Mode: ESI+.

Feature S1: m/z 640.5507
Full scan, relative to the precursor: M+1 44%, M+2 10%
369.2975 | 100.0
367.2827 | 83.9 C22H39O4+
381.2992 | 63.1 C23H41O4+
95.0855 | 51.1 C7H11+
71.0491 | 44.9 C4H7O+
81.0697 | 36.8 C6H9+
535.4713 | 35.5 C34H63O4+
83.0854 | 31.1 C6H11+
57.0700 | 30.4 C4H9+
549.4873 | 29.8 C35H65O4+
Composition C38H74NO6+; not identified further. Confidence 0.93. Observed at 21.6 min. CE 30.

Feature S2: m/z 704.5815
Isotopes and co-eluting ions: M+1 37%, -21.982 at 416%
92.0076 | 100.0
381.2993 | 95.5 C23H41O4+
95.0852 | 82.8 C7H11+
81.0695 | 78.7 C6H9+
145.0845 | 71.4
348.0825 | 63.6
237.2202 | 63.3 C16H29O+
67.0542 | 63.2 C5H7+
107.0855 | 62.3 C8H11+
80.9474 | 58.5
Ion formula probably C43H78NO6+. This scan alone may not settle the call. Confidence 0.74. Observed at 21.7 min. CE 30.

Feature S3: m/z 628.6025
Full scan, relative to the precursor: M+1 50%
262.2523 | 100.0 C18H32N+
280.2641 | 11.7
250.2524 | 10.9 C17H32N+
264.2659 | 4.8
A weak lead: Cer 42:3;O2, C42H79NO3, [M+H-H2O]+. Confidence 0.55. Observed at 21.7 min. CE 30.

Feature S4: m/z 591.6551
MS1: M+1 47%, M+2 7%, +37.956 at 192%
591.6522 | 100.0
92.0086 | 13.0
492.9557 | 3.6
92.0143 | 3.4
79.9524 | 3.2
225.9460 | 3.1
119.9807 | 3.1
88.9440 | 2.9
Likely inorganic or metal-containing ion. Confidence 0.65. Observed at 21.8 min. CE 30.

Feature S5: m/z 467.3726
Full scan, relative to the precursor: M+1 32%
109.1008 | 100.0 C8H13+
67.0542 | 54.3 C5H7+
95.0854 | 33.7 C7H11+
467.3711 | 33.2 C28H51O5+ precursor
57.0700 | 29.7 C4H9+
71.0854 | 23.9 C5H11+
81.0694 | 19.7 C6H9+
83.0854 | 18.7 C6H11+
173.1175 | 14.9 C9H17O3+
85.1009 | 14.8 C6H13+
Ion formula probably C28H51O5+. Confidence 0.81. Observed at 21.9 min. CE 30.

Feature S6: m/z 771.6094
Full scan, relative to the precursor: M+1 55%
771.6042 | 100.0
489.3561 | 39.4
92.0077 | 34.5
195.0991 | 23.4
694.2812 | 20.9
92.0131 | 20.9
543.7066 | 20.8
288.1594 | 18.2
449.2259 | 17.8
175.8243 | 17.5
Ion formula probably C46H84NaO7+. This ion alone may not settle the call. Observed at 21.9 min. CE 30.

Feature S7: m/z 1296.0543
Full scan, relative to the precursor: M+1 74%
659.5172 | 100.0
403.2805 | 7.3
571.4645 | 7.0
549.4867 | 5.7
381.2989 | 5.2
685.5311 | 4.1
Composition C78H144NaO12+; not identified further. This ion alone may not settle the call. Some main peaks are unassigned, so the spectrum may be mixed. Observed at 21.9 min. CE 30.

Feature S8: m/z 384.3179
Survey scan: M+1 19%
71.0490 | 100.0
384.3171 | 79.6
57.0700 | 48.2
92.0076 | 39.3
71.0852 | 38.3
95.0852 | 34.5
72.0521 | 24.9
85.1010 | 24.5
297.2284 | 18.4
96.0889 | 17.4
Ion formula probably C23H43O4+. Observed at 22.0 min. CE 30.

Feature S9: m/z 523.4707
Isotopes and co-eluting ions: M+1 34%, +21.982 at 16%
57.0700 | 100.0 C4H9+
71.0855 | 97.1 C5H11+
95.0852 | 64.5 C7H11+
85.1008 | 50.1 C6H13+
81.0698 | 45.8 C6H9+
523.4642 | 39.1
92.0089 | 35.7
128.0745 | 34.7
120.1092 | 33.9
472.5735 | 33.5
Ion formula probably C33H63O4+. Observed at 22.0 min. CE 30.

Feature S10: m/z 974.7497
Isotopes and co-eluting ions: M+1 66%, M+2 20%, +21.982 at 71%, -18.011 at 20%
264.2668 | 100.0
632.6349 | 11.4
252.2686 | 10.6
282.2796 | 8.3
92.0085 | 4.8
Composition C54H104NO13+; not identified further. Observed at 22.1 min. CE 30.

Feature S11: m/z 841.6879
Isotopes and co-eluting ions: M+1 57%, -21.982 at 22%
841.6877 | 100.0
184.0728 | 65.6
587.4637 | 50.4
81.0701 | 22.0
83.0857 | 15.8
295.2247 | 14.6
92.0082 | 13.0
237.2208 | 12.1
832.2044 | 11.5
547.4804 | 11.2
Small ions: 83.0857 C6H11+, 81.0701 C6H9+. Formula: undetermined. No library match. Observed at 22.2 min. CE 30.

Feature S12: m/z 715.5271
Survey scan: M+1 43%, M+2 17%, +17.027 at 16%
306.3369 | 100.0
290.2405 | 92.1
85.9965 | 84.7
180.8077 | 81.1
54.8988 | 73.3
Ion formula probably C42H76KO6+. This ion alone may not settle the call. Some main peaks are unassigned, so the spectrum may be mixed. Observed at 22.2 min. CE 30.

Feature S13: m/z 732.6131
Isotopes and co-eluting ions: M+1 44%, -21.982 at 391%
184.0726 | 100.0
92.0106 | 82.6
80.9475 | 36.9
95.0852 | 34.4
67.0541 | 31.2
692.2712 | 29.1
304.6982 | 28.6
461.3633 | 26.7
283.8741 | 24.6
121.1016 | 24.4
Small ions: 95.0852 C7H11+, 67.0541 C5H7+. Formula: undetermined. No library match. Observed at 22.2 min. CE 30.

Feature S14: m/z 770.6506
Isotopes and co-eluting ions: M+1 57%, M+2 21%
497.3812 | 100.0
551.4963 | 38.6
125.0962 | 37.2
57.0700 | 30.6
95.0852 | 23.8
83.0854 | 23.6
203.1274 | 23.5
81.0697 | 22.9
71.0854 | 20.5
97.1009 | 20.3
Small ions: 125.0962 C8H13O+, 97.1009 C7H13+, 95.0852 C7H11+, 83.0854 C6H11+, 81.0697 C6H9+, 71.0854 C5H11+, 57.0700 C4H9+. Formula: undetermined. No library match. Observed at 22.2 min. CE 30.

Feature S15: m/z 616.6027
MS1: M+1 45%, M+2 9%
262.2528 | 100.0 C18H32N+
280.2646 | 9.9
250.2522 | 7.4 C17H32N+
92.0069 | 5.3
92.0126 | 4.6
82.0650 | 4.2 C5H8N+
A weak lead: Cer 41:2;O2, C41H79NO3, [M+H-H2O]+. Confidence 0.55. Observed at 22.2 min. CE 30.

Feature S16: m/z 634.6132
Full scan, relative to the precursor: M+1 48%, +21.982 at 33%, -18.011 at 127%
262.2528 | 100.0 C18H32N+
280.2611 | 13.5
250.2525 | 7.9 C17H32N+
A weak lead: Cer 41:2;O2, C41H79NO3, [M+H]+. Confidence 0.66. Observed at 22.2 min. CE 30.

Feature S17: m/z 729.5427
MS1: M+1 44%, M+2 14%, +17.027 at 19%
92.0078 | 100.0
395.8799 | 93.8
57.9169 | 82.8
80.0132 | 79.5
Composition C43H78KO6+; not identified further. This ion alone may not settle the call. Some main peaks are unassigned, so the spectrum may be mixed. Observed at 22.4 min. CE 30.

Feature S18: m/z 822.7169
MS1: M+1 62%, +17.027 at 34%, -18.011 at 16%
95.0855 | 100.0 C7H11+
549.4824 | 99.6
69.0700 | 79.5 C5H9+
83.0854 | 69.9 C6H11+
551.4645 | 57.3 C34H63O5+
657.8839 | 52.6
81.0695 | 51.7 C6H9+
135.1166 | 50.7 C10H15+
60.0809 | 49.4 C3H10N+
88.1114 | 42.3 C5H14N+
A weak lead: HexCer 44:1;O2, C50H97NO8, [M+H-H2O]+. Confidence 0.51. Observed at 22.4 min. CE 30.

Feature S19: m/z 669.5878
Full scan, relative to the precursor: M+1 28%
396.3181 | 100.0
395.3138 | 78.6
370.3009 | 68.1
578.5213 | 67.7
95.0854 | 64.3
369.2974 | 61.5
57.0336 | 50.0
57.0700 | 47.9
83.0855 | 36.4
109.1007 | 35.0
Composition C40H78NO6+; not identified further. Likely class: Glycerolipids. What was isolated is the M+1 isotope of that ion. Confidence 0.91. Observed at 22.4 min. CE 30.

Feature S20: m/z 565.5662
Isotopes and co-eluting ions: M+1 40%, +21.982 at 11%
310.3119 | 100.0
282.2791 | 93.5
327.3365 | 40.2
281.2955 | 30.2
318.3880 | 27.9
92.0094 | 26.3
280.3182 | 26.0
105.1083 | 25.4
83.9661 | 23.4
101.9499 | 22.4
Ion formula probably C36H73N2O2+. Observed at 22.4 min. CE 30.

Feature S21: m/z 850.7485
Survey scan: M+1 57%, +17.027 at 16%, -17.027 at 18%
561.4861 | 100.0 C36H65O4+
547.4665 | 50.9
81.0701 | 36.4 C6H9+
97.1017 | 32.8 C7H13+
95.0856 | 32.4 C7H11+
121.1011 | 31.9 C9H13+
135.1167 | 28.6 C10H15+
109.1010 | 26.6 C8H13+
83.0856 | 25.2 C6H11+
69.0700 | 19.6 C5H9+
Ion formula probably C52H100NO7+. Observed at 22.4 min. CE 30.

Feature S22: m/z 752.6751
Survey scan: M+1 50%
88.1120 | 100.0
71.0854 | 5.2 C5H11+
Ion formula probably C46H90NO6+. Confidence 0.79. Observed at 22.4 min. CE 30.

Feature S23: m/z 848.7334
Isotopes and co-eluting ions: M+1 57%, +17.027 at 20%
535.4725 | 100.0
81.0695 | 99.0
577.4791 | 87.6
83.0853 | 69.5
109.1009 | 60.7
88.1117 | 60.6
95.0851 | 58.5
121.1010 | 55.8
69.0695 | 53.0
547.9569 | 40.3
Small ions: 121.1010 C9H13+, 109.1009 C8H13+, 95.0851 C7H11+, 88.1117 C5H14N+, 83.0853 C6H11+, 81.0695 C6H9+, 69.0695 C5H9+. Formula: undetermined. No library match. Observed at 22.5 min. CE 30.

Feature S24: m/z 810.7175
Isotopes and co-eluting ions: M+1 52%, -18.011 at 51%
549.4869 | 100.0 C35H65O4+
521.4556 | 51.6 C33H61O4+
519.4382 | 41.2
95.0855 | 38.2 C7H11+
83.0855 | 27.9 C6H11+
97.1010 | 25.7 C7H13+
69.0698 | 22.4 C5H9+
81.0695 | 21.9 C6H9+
92.0070 | 20.7
109.1009 | 20.6 C8H13+
Likely formula C49H92O7 ([M+NH4]+, ion C49H96NO7+). Confidence 0.83. Observed at 22.5 min. CE 30.

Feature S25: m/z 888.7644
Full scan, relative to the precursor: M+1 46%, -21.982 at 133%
575.5034 | 100.0 C37H67O4+
589.4824 | 61.8 C37H65O5+
121.1015 | 53.1 C9H13+
95.0856 | 49.2 C7H11+
81.0699 | 49.1 C6H9+
92.0090 | 47.8
83.0858 | 42.7 C6H11+
135.1166 | 41.5 C10H15+
97.1013 | 40.9 C7H13+
617.5200 | 40.7
Ion formula probably C55H102NO7+. This scan alone may not settle the call. Confidence 0.70. Observed at 22.7 min. CE 30.

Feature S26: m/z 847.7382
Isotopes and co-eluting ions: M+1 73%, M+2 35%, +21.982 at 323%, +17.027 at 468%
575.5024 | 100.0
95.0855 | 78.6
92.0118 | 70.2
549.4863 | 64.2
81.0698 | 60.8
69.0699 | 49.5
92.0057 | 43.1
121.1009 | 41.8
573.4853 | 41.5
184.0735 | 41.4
Small ions: 121.1009 C9H13+, 95.0855 C7H11+, 81.0698 C6H9+, 69.0699 C5H9+. Formula: undetermined. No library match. Observed at 22.7 min. CE 30.

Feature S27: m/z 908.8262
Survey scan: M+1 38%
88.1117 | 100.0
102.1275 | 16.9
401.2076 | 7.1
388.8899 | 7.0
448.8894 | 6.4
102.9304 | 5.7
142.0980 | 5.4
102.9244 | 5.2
Small ions: 102.1275 C6H16N+, 88.1117 C5H14N+. Formula: undetermined. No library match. Observed at 22.7 min. CE 30.

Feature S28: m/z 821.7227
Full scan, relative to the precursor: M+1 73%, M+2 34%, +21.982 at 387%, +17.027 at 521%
549.4841 | 100.0 C35H65O4+
547.4725 | 49.3 C35H63O4+
95.0856 | 35.6 C7H11+
81.0695 | 33.2 C6H9+
92.0098 | 23.8
83.0854 | 23.4 C6H11+
71.0854 | 21.8 C5H11+
69.0698 | 20.8 C5H9+
67.0540 | 17.6 C5H7+
237.2213 | 16.6 C16H29O+
Ion formula probably C51H97O7+. This ion alone may not settle the call. Confidence 0.68. Observed at 22.7 min. CE 30.

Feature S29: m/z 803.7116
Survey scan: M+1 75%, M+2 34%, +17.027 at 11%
413.2644 | 100.0
549.4860 | 56.5 C35H65O4+
95.0855 | 42.9 C7H11+
92.0078 | 42.8
81.0698 | 33.8 C6H9+
547.4719 | 31.0 C35H63O4+
83.0853 | 24.8 C6H11+
92.0128 | 23.3
301.1406 | 22.5
135.1171 | 19.8 C10H15+
Composition C51H95O6+; not identified further. Confidence 1.00. Observed at 22.7 min. CE 30.

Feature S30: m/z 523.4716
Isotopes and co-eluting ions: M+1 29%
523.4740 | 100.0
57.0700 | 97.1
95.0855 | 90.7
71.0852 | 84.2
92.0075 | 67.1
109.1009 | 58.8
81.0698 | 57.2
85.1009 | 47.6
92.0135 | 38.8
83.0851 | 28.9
Tentative formulas, best first: C33H63O4+ (61% of fragment height). Top candidate: [M+H]+ of C33H62O4. Under C33H63O4+: fragment formulas: 109.1009 C8H13+, 95.0855 C7H11+, 85.1009 C6H13+, 83.0851 C6H11+, 81.0698 C6H9+, 71.0852 C5H11+, 57.0700 C4H9+. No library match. Observed at 22.8 min. CE 30.

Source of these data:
Organism: Mus musculus
Acquired on: Thermo Q Exactive Orbitrap
Strain: 3T3-L1
Time: 96 h
Treatment: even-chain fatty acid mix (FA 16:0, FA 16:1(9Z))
Genotype: wild type
Material: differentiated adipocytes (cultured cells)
Dose: 100 uM
Study: Quantifying acyl-chain diversity in isobaric compound lipids containing monomethyl branched-chain fatty acids
